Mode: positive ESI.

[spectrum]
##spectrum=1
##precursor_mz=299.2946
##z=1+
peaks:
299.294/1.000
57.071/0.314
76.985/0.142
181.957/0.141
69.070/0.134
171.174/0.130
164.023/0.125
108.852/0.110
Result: Ion formula C19H39O2+; adduct and structure open. RT = 0.1 min Energy setting: 40.

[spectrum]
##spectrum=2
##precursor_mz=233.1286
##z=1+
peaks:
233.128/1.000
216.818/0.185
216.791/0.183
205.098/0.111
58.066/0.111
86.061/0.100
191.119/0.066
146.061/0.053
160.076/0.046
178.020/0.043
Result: Ion formula C13H17N2O2+; adduct and structure open. This scan alone may not settle the call. The spectrum may be mixed. RT = 0.1 min Energy setting: 40.
Peaks:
  58.066 = C3H8N+
  86.061 = C4H8NO+
  146.061 = C9H8NO+
  160.076 = C10H10NO+
  191.119 = C11H15N2O+
  205.098 = C11H13N2O2+
  233.128 = precursor

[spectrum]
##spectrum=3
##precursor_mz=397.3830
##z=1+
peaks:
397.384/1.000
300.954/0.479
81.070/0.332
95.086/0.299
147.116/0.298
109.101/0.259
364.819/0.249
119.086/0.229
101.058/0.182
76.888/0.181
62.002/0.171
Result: Tentative composition C29H49+. This spectrum alone may not be enough to confirm it. RT = 0.1 min Energy setting: 40.

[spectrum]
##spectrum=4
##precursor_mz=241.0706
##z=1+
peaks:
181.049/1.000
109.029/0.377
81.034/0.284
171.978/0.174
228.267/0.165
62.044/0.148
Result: Tentative composition C11H13O6+. The spectrum may be mixed. RT = 0.1 min Energy setting: 40.
Peaks:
  81.034 = C5H5O+
  109.029 = C6H5O2+
  181.049 = C9H9O4+

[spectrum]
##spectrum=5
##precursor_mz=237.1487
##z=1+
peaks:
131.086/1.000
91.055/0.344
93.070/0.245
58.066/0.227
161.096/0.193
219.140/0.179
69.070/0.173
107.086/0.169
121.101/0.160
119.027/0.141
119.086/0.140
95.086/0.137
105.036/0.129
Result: Ion C14H21O3+, likely [M+H]+ of C14H20O3; structure open. The spectrum may be mixed. RT = 0.2 min Energy setting: 40.
Peaks:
  69.070 = C5H9+
  91.055 = C7H7+
  93.070 = C7H9+
  95.086 = C7H11+
  107.086 = C8H11+
  119.086 = C9H11+
  121.101 = C9H13+
  131.086 = C10H11+
  161.096 = C11H13O+

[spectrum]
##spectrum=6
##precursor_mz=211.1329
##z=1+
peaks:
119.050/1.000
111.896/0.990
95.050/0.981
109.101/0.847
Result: Tentative composition C12H19O3+. Much of the strong signal is not assigned to this ion. The spectrum may be mixed. RT = 0.2 min Energy setting: 40.

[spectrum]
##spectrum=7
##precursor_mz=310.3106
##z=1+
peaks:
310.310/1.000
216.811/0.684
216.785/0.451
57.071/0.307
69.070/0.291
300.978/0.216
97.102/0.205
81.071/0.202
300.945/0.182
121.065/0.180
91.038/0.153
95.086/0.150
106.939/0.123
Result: Tentative composition C20H40NO+. This scan alone may not settle the call. RT = 0.3 min Energy setting: 40.

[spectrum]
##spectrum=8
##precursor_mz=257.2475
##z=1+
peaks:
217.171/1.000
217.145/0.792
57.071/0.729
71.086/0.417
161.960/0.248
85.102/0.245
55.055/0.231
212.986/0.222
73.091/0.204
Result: Tentative composition C16H33O2+. RT = 0.3 min Energy setting: 40.

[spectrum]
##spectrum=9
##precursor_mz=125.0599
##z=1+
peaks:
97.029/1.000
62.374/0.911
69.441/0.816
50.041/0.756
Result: Ion formula C7H9O2+; adduct and structure open. Possibly formed in the source. Much of the strong signal is not assigned to this ion. The spectrum may be mixed. RT = 0.3 min Energy setting: 40.

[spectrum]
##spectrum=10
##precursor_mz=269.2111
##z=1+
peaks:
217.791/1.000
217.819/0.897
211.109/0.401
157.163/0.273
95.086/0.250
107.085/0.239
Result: Low-mass fragments fit 107.085 C8H11+, 95.086 C7H11+. The spectrum may be mixed. RT = 0.3 min Energy setting: 40.

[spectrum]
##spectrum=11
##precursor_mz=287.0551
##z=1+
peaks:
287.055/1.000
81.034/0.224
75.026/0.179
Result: Tentative composition C15H11O6+. This scan alone may not settle the call. The spectrum may be mixed. RT = 0.4 min Energy setting: 40.
Peaks:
  81.034 = C5H5O+
  287.055 = precursor

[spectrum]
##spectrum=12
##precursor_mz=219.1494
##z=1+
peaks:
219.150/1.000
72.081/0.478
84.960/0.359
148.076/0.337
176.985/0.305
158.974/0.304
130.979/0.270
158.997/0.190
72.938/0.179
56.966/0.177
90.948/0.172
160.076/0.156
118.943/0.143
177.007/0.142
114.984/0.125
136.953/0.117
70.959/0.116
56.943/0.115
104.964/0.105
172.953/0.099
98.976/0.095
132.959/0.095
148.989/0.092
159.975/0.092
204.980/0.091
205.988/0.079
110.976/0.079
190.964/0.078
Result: Ion formula C13H19N2O+; adduct and structure open. This scan alone may not settle the call. The spectrum may be mixed. RT = 0.5 min Energy setting: 40.

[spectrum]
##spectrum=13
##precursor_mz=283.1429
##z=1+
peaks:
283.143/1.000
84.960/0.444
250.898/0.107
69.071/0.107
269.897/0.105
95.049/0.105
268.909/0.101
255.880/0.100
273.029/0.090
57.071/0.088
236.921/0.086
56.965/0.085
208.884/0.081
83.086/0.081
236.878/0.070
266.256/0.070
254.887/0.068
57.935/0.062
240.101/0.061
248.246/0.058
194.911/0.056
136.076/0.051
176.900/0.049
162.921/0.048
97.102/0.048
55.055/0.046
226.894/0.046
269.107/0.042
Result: Low-mass fragments fit 97.102 C7H13+, 95.049 C6H7O+, 83.086 C6H11+, 69.071 C5H9+, 57.071 C4H9+, 55.055 C4H7+. The spectrum may be mixed. RT = 0.5 min Energy setting: 40.

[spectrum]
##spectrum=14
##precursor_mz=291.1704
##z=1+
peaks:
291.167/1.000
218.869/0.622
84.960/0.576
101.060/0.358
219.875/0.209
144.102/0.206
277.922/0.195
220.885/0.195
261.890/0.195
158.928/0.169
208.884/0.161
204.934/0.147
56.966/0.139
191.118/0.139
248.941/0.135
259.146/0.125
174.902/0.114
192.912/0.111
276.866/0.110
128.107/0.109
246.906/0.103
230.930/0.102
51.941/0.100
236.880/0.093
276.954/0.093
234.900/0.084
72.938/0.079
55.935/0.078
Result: Low-mass fragments fit 101.060 C5H9O2+. The spectrum may be mixed. RT = 0.5 min Energy setting: 40.

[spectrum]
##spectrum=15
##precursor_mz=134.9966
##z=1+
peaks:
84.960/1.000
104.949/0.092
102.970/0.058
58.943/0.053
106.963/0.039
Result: Reads as inorganic or metal-containing ion. RT = 0.5 min Energy setting: 40.

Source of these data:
Organism or sample type: Triticum aestivum
MS platform: Thermo Q Exactive HF-X Orbitrap
Extract: 80% methanol
Material: grain
Method: positive polarity, C18
Strain: Zhengmai 7698
Sample: sample source: wheat grains; chromatography: Reversed phase; Thermo Hypersil GOLD C18 (100 x 2.1mm, 1.9um)
Project: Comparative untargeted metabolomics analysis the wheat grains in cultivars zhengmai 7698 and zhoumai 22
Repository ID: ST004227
